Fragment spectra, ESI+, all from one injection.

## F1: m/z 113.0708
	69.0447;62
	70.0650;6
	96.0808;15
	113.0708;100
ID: Neutral losses: HNCO to 70.0650. Assigned ions: 70.0650 C4H8N+, 69.0447 C3H5N2+. Likely OCCn1ccnc1 (C5H8N2O, [M+H]+). Likely class: Azoles. Eluted at 9.9 min.
Chance of each structure for C5H8N2O [M+H]+: OCCn1ccnc1, p=0.75 | not listed, p=0.25

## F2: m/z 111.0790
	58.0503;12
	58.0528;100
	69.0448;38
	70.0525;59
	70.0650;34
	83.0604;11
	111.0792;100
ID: Low-mass fragments fit 83.0604 C4H7N2+, 70.0650 C4H8N+, 69.0448 C3H5N2+. Often a marker: 70.0650 (proline immonium); isomers are possible. No formula scored well. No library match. Eluted at 9.9 min.

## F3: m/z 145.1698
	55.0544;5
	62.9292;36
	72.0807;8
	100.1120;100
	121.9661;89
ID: Neutral losses: C2H7N to 100.1120. Peaks explained: 100.1120 C6H14N+, 72.0807 C4H10N+, 55.0544 C4H7+. Likely formula C8H20N2 ([M+H]+, ion C8H21N2+). Some main peaks are unassigned, so the spectrum may be mixed. Eluted at 9.9 min.

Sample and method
Species: Mus musculus
MS platform: Q Exactive
Preparation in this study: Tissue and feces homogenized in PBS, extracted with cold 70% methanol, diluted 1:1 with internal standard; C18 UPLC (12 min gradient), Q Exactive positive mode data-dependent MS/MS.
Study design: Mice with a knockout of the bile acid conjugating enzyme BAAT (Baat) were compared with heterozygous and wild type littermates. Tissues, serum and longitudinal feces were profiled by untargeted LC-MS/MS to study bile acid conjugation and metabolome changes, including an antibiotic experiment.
Sample: extract: 70% methanol; material: liver
Study: BAAT knockout mouse metabolome
